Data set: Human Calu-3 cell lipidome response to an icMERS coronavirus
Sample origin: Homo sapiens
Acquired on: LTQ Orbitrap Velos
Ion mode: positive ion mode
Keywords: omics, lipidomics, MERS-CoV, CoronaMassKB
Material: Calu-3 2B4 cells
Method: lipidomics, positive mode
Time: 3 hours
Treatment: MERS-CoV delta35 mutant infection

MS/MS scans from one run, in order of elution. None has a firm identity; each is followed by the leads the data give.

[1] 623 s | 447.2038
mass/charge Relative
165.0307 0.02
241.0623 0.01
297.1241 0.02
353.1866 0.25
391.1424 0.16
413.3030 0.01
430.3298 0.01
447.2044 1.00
Losses from the precursor: C4H8 to 391.1424. Candidate ion formulas, none certain: C21H37O6P2+ (87% of fragment height). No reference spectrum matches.

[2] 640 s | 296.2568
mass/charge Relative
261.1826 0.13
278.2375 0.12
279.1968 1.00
The ion is C18H34NO2+. This scan alone may not settle the call. Some main peaks are unassigned, so the spectrum may be mixed.

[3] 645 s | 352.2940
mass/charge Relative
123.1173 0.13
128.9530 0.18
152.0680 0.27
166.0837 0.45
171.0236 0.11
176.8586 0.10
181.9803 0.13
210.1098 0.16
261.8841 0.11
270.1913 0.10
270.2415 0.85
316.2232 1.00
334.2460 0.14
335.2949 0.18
Ion formula probably C20H38N3O2+. This scan alone may not settle the call.
